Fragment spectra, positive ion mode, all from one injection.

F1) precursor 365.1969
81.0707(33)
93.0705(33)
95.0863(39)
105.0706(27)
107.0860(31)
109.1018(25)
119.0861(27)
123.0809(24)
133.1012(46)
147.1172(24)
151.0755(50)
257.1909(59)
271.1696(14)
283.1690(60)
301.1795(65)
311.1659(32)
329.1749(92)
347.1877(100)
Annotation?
C20H29O6+; most likely C20H28O6 as [M+H]+. No structure assigned. Confidence 0.84. Elutes at 16.4 min.
Peaks: 81.0707 = C6H9+; 93.0705 = C7H9+; 95.0863 = C7H11+; 105.0706 = C8H9+; 107.0860 = C8H11+; 109.1018 = C8H13+; 119.0861 = C9H11+; 123.0809 = C8H11O+; 133.1012 = C10H13+; 147.1172 = C11H15+; 151.0755 = C9H11O2+; 257.1909 = C18H25O+ loss of C2H4O5; 271.1696 = C18H23O2+ loss of C2H6O4; 311.1659 = C20H23O3+ loss of 3 H2O; 329.1749 = C20H25O4+ loss of 2 H2O; 347.1877 = C20H27O5+ loss of H2O

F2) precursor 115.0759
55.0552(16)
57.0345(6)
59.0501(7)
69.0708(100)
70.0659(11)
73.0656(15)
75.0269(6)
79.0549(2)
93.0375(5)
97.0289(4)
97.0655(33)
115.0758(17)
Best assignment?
Losses from the precursor: H2O to 97.0655, C2H2O to 73.0656, CH2O2 to 69.0708, C2H4O2 to 55.0552. Fragments with one fitting formula: 97.0655 C6H9O+, 73.0656 C4H9O+, 70.0659 C4H8N+, 69.0708 C5H9+, 59.0501 C3H7O+, 57.0345 C3H5O+, 55.0552 C4H7+. No confident formula. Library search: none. Elutes at 17.2 min.

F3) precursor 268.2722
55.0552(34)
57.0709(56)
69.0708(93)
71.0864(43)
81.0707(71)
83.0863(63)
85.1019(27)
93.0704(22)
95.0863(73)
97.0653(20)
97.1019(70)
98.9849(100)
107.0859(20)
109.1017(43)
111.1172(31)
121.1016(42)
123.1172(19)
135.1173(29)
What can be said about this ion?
Tentative composition C18H35O+. What was isolated is the M+1 isotope of that ion. Confidence 0.88. Elutes at 17.3 min.

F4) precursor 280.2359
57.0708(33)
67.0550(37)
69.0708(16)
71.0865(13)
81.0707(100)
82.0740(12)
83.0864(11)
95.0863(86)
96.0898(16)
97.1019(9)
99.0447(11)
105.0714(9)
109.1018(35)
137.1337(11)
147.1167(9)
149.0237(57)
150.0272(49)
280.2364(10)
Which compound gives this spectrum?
The ion is C18H31O2+. Likely class: Fatty Acyls. What was isolated is the M+1 isotope of that ion. Confidence 0.95. Elutes at 17.4 min.

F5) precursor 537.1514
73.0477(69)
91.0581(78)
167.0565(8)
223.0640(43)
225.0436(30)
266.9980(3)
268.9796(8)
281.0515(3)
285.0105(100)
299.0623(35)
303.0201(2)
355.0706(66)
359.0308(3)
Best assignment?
Reads as siloxane background ion. Confidence 0.95. Elutes at 17.9 min.

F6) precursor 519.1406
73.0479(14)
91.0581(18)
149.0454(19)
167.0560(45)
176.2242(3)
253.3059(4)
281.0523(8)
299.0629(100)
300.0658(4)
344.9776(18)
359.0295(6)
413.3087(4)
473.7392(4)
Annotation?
Reads as siloxane background ion. Confidence 0.95. Elutes at 18.0 min.

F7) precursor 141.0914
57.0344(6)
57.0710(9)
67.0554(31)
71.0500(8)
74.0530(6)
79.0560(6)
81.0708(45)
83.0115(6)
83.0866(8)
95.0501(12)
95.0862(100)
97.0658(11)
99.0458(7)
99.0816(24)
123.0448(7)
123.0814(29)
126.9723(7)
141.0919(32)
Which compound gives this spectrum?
C8H13O2+; most likely C8H12O2 as [M+H]+. No structure assigned. Confidence 0.79. Elutes at 18.1 min.
Peaks: 57.0344 = C3H5O+ loss of C5H8O; 57.0710 = C4H9+ loss of C4H4O2; 67.0554 = C5H7+ loss of C3H6O2; 71.0500 = C4H7O+ loss of C4H6O; 81.0708 = C6H9+ loss of C2H4O2; 83.0866 = C6H11+ loss of C2H2O2; 95.0501 = C6H7O+ loss of C2H6O; 95.0862 = C7H11+ loss of CH2O2; 97.0658 = C6H9O+ loss of C2H4O; 99.0816 = C6H11O+ loss of C2H2O; 123.0814 = C8H11O+ loss of H2O; 141.0919 = precursor

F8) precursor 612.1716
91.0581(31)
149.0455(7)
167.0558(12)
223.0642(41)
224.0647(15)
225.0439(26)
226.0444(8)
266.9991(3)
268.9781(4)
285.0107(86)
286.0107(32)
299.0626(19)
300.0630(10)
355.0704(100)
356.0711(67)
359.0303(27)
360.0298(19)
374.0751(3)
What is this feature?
Reads as siloxane background ion. Confidence 0.95. Elutes at 18.1 min.

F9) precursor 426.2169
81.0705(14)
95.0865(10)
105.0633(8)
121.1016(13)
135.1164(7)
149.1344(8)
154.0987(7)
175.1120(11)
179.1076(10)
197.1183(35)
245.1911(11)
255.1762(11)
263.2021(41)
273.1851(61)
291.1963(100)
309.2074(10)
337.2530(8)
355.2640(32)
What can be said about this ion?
Fragments with one fitting formula: 121.1016 C9H13+, 95.0865 C7H11+, 81.0705 C6H9+. No confident formula. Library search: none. Elutes at 18.2 min.

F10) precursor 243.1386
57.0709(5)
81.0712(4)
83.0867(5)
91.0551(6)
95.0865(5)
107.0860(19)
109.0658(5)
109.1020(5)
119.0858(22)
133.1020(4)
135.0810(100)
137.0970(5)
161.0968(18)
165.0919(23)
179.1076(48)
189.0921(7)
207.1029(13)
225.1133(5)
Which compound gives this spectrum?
C16H19O2+; most likely C16H18O2 as [M+H]+. No structure assigned. Confidence 0.88. Elutes at 18.5 min.
Peaks: 57.0709 = C4H9+ loss of C12H10O2; 81.0712 = C6H9+ loss of C10H10O2; 83.0867 = C6H11+ loss of C10H8O2; 91.0551 = C7H7+ loss of C9H12O2; 95.0865 = C7H11+ loss of C9H8O2; 107.0860 = C8H11+ loss of C8H8O2; 109.0658 = C7H9O+ loss of C9H10O; 109.1020 = C8H13+ loss of C8H6O2; 119.0858 = C9H11+ loss of C7H8O2; 133.1020 = C10H13+ loss of C6H6O2; 135.0810 = C9H11O+ loss of C7H8O; 137.0970 = C9H13O+ loss of C7H6O; 161.0968 = C11H13O+ loss of C5H6O; 165.0919 = C10H13O2+ loss of C6H6; 179.1076 = C11H15O2+ loss of C5H4; 189.0921 = C12H13O2+ loss of C4H6
Structure candidates for C16H18O2 [M+H]+, most likely first: 0.14 1-methyl-3-[2-(3-methylphenoxy)ethoxy]benzene, Cc1cccc(OCCOc2cccc(C)c2)c1; 0.86 something else

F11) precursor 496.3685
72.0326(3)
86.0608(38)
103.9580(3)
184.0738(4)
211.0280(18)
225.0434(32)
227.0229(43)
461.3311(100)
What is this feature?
Losses from the precursor: H2O + NH3 to 461.3311. Fragments with one fitting formula: 86.0608 C4H8NO+. No confident formula. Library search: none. Elutes at 18.8 min.

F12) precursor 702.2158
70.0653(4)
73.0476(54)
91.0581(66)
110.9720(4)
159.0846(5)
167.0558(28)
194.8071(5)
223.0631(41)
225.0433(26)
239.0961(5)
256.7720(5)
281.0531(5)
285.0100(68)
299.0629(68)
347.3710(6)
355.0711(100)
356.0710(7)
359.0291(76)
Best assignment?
Reads as siloxane background ion. Confidence 0.95. Elutes at 18.8 min.

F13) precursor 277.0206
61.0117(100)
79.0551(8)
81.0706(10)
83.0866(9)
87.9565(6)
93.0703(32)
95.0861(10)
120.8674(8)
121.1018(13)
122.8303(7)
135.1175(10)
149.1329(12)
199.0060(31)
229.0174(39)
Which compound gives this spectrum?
Losses from the precursor: CH4S to 229.0174. Formula candidates: C10H13O5S2+, score 0.84; C13H10ClN2OS+, score 0.16. If right, neutral C10H12O5S2, [M+H]+. If C10H13O5S2+: fragments: 229.0174 C9H9O5S+, 199.0060 C8H7O4S+, 121.1018 C9H13+, 95.0861 C7H11+, 93.0703 C7H9+, 83.0866 C6H11+, 81.0706 C6H9+, 79.0551 C6H7+, 61.0117 C2H5S+. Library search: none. Elutes at 18.9 min.

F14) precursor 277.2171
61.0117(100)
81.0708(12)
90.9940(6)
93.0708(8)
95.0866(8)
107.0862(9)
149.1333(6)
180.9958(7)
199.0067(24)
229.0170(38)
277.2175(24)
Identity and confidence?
C18H29O2+; most likely C18H28O2 as [M+H]+. No structure assigned. Some main peaks are unassigned, so the spectrum may be mixed. Elutes at 18.9 min.

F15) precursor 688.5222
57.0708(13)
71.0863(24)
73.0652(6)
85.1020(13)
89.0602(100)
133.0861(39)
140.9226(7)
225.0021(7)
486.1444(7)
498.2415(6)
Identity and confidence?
Tentatively CCCCCCCCCCCCOCCOCCOCCOCCOCCOCCOCCOCCOCCOCCOCCO or a related isomer (C34H70O12, [M+NH4]+). Likely class: Organooxygen compounds. Confidence 0.56. Elutes at 19.0 min.
Peaks: 57.0708 = C4H9+; 71.0863 = C5H11+; 73.0652 = C4H9O+; 85.1020 = C6H13+; 89.0602 = C4H9O2+; 133.0861 = C6H13O3+
Structure candidates for C34H70O12 [M+NH4]+, most likely first: 0.56 CCCCCCCCCCCCOCCOCCOCCOCCOCCOCCOCCOCCOCCOCCOCCO; 0.44 something else

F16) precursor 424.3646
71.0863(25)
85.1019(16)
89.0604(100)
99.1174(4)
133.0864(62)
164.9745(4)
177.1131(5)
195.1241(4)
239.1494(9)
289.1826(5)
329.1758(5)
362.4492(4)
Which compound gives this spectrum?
Likely Laureth-5, CCCCCCCCCCCCOCCOCCOCCOCCOCCO or a close isomer (C22H46O6, [M+NH4]+). Likely class: Organooxygen compounds. Confidence 0.74. Elutes at 19.5 min.
Peaks: 71.0863 = C5H11+; 85.1019 = C6H13+; 239.1494 = C10H23O6+ loss of C12H27N
Structure candidates for C22H46O6 [M+NH4]+, most likely first: 0.47 Laureth-5, CCCCCCCCCCCCOCCOCCOCCOCCOCCO; 0.17 CCCCCCCCCCC(C)OCCOCCOCCOCCOCCO; 0.09 CCCCCCCCCC(CC)OCCOCCOCCOCCOCCO; 0.04 CCCCCCCC(CCCC)OCCOCCOCCOCCOCCO; 0.23 something else

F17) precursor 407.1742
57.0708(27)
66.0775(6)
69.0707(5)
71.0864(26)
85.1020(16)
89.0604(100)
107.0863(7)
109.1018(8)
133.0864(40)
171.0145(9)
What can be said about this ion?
Formula candidates: C18H31O8S+, score 0.82. If C18H31O8S+: assigned ions: 171.0145 C3H7O8+, 133.0864 C6H13O3+, 109.1018 C8H13+, 107.0863 C8H11+, 89.0604 C4H9O2+, 85.1020 C6H13+, 71.0864 C5H11+, 69.0707 C5H9+, 57.0708 C4H9+. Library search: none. Elutes at 19.5 min.

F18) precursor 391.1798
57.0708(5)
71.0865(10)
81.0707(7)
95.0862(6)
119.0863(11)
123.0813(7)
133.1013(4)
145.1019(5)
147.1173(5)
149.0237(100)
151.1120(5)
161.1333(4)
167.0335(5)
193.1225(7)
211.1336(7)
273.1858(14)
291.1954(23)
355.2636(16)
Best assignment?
Fragments with one fitting formula: 147.1173 C11H15+, 145.1019 C11H13+, 123.0813 C8H11O+, 119.0863 C9H11+, 95.0862 C7H11+, 81.0707 C6H9+, 71.0865 C5H11+, 57.0708 C4H9+. No confident formula. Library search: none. Elutes at 19.9 min.

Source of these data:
Species: Mus musculus
Instrument: Q-Exactive
Study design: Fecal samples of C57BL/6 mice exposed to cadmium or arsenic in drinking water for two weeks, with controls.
Sample metadata: strain: C57BL/6; material: feces; time: 2 weeks exposure; method: nanoLC Q-Exactive positive DDA; medium: drinking water
Title: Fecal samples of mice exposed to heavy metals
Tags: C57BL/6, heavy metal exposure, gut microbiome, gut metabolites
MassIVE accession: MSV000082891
